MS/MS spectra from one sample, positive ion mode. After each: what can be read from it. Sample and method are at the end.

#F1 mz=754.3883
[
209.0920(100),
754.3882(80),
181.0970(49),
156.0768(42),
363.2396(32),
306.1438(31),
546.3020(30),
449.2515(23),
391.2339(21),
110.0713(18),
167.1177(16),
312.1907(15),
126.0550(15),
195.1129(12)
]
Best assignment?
C36H52N9O9+; most likely C36H51N9O9 as [M+H]+. No structure assigned. It comes off at 1.9 min.
Ranked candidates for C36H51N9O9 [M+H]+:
22% CC(C)C(NC(=O)C1CCCN1C(=O)C1CCCN1C(=O)C1CCCN1C(=O)C1CCCN1C(=O)C1CCC(=O)N1)C(=O)NC(Cc1cnc[nH]1)C(=O)O (in silico)
78% not listed
Annotated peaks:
m/z 754.3882 C36H52N9O9+ precursor
m/z 209.0920 C10H13N2O3+
m/z 195.1129 C10H15N2O2+
m/z 181.0970 C9H13N2O2+
m/z 167.1177 C9H15N2O+
m/z 156.0768 C6H10N3O2+
m/z 126.0550 C6H8NO2+
m/z 110.0713 C5H8N3+

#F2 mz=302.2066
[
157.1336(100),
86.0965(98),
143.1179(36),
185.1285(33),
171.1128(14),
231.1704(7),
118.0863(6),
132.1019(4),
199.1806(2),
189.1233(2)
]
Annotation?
[M+H]+ of C14H27N3O4; a weak lead is Ala-Ile-Val, CCC(C)C(NC(=O)C(C)N)C(=O)NC(C(=O)O)C(C)C or something close to it. It comes off at 1.9 min.
Ranked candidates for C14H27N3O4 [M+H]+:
57% Ala-Ile-Val, CCC(C)C(NC(=O)C(C)N)C(=O)NC(C(=O)O)C(C)C
6% Ala-Leu-Val, CC(C)CC(NC(=O)C(C)N)C(=O)NC(C(=O)O)C(C)C
37% not listed
Annotated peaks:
m/z 231.1704 C11H23N2O3+ (loss of C3H5NO)
m/z 185.1285 C9H17N2O2+ (loss of C5H11NO2)
m/z 171.1128 C8H15N2O2+ (loss of C6H13NO2)
m/z 157.1336 C8H17N2O+ (loss of C6H11NO3)
m/z 143.1179 C7H15N2O+ (loss of C7H13NO3)
m/z 118.0863 C5H12NO2+ (loss of C9H16N2O2)
m/z 86.0965 C5H12N+

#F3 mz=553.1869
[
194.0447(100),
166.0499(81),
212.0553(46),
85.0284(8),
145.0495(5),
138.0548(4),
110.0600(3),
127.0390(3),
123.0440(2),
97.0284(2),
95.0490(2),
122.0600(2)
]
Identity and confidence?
[M+NH4]+ of C21H29NO15; a weak lead is DIBOA dihexose, COc1ccc2c(c1)OC(OC1OC(CO)C(O)C(OC3OC(CO)C(O)C(O)C3O)C1O)C(=O)N2O or something close to it. It comes off at 1.9 min.
Ranked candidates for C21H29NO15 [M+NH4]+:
26% DIBOA dihexose, COc1ccc2c(c1)OC(OC1OC(CO)C(O)C(OC3OC(CO)C(O)C(O)C3O)C1O)C(=O)N2O
13% COc1ccc2c(c1)OC(OC1OC(CO)C(O)C(O)C1O)C(=O)N2OC1OC(CO)C(O)C(O)C1O
5% COc1ccc2c(c1)OC(OC1OC(COC3OC(CO)C(O)C(O)C3O)C(O)C(O)C1O)C(=O)N2O (in silico)
3% COc1ccc2c(c1)OC(OC1OC(CO)C(OC3OC(CO)C(O)C(O)C3O)C(O)C1O)C(=O)N2O (in silico)
3% DIMBOA + O-Hex-Hex, COc1ccc2c(c1)OC(OC1OC(CO)C(O)C(O)C1OC1OC(CO)C(O)C(O)C1O)C(=O)N2O (in silico)
50% not listed
Annotated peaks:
m/z 212.0553 C9H10NO5+
m/z 194.0447 C9H8NO4+
m/z 166.0499 C8H8NO3+
m/z 145.0495 C6H9O4+
m/z 85.0284 C4H5O2+

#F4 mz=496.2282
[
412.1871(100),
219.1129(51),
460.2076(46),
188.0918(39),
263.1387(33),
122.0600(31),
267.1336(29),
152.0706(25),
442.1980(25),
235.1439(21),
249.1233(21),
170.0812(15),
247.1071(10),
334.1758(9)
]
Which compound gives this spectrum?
Precursor loses 2 H2O to 460.2076, 3 H2O to 442.1980. Ranked ion formulas (unconfirmed): C23H34N3O9+ 0.25. It comes off at 1.9 min.

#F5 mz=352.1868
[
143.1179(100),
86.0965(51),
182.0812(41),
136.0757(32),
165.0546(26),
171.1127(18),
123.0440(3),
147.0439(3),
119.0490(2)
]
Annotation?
[M+H]+ of C17H25N3O5; a weak lead is Gly-Ile-Tyr, CCC(C)C(NC(=O)CN)C(=O)NC(Cc1ccc(O)cc1)C(=O)O or something close to it. It comes off at 1.9 min.
Ranked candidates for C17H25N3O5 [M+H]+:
20% Gly-Leu-Tyr, CC(C)CC(NC(=O)CN)C(=O)NC(Cc1ccc(O)cc1)C(=O)O
12% Gly-Ile-Tyr, CCC(C)C(NC(=O)CN)C(=O)NC(Cc1ccc(O)cc1)C(=O)O
68% not listed
Annotated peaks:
m/z 182.0812 C9H12NO3+ (loss of C8H14N2O2)
m/z 171.1127 C8H15N2O2+ (loss of C9H11NO3)
m/z 165.0546 C9H9O3+ (loss of C8H17N3O2)
m/z 143.1179 C7H15N2O+
m/z 136.0757 C8H10NO+
m/z 86.0965 C5H12N+

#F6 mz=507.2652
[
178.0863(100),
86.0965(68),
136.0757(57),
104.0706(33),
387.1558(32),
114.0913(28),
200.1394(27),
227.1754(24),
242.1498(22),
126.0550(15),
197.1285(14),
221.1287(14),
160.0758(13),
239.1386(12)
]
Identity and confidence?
Low-mass fragments fit 104.0706 C4H10NO2+, 86.0965 C5H12N+. It comes off at 2.0 min.

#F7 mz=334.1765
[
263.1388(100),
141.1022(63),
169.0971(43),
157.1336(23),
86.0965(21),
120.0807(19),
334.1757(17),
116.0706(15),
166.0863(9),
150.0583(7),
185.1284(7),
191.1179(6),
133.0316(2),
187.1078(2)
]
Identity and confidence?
[M+H]+ of C17H23N3O4; probably Ala-Pro-Phe, CC(N)C(=O)N1CCCC1C(=O)NC(Cc1ccccc1)C(=O)O or a near isomer. It comes off at 2.0 min.
Ranked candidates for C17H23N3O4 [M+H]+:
74% Ala-Pro-Phe, CC(N)C(=O)N1CCCC1C(=O)NC(Cc1ccccc1)C(=O)O
26% not listed
Annotated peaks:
m/z 334.1757 C17H24N3O4+ precursor
m/z 263.1388 C14H19N2O3+ (loss of C3H5NO)
m/z 191.1179 C11H15N2O+ (loss of C6H9NO3)
m/z 185.1284 C9H17N2O2+ (loss of C8H7NO2)
m/z 169.0971 C8H13N2O2+ (loss of C9H11NO2)
m/z 166.0863 C9H12NO2+ (loss of C8H12N2O2)
m/z 157.1336 C8H17N2O+ (loss of C9H7NO3)
m/z 141.1022 C7H13N2O+ (loss of C10H11NO3)
m/z 120.0807 C8H10N+
m/z 116.0706 C5H10NO2+
m/z 86.0965 C5H12N+

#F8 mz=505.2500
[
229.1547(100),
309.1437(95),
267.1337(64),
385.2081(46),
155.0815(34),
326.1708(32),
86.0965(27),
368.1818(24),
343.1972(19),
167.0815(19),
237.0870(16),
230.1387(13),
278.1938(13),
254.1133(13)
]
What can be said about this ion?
C21H37N4O10+; most likely C21H36N4O10 as [M+H]+. No structure assigned. Class: Carboxylic acids and derivatives. This scan alone may not settle the call. It comes off at 2.0 min.
Annotated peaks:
m/z 368.1818 C17H26N3O6+ (loss of C4H11NO4)
m/z 343.1972 C15H27N4O5+ (loss of C6H10O5)
m/z 326.1708 C15H24N3O5+ (loss of C6H13NO5)
m/z 309.1437 C15H21N2O5+ (loss of C6H16N2O5)
m/z 267.1337 C13H19N2O4+
m/z 254.1133 C11H16N3O4+
m/z 237.0870 C11H13N2O4+
m/z 230.1387 C11H20NO4+
m/z 229.1547 C11H21N2O3+
m/z 167.0815 C8H11N2O2+
m/z 155.0815 C7H11N2O2+
m/z 86.0965 C5H12N+

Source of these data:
Species: Zea mays, Bacillus subtilis
Instrument: Q-Exactive
Preparation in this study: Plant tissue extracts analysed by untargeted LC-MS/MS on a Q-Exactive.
Material: seed
Time: time point T1
Dataset: Corn Time Laps II
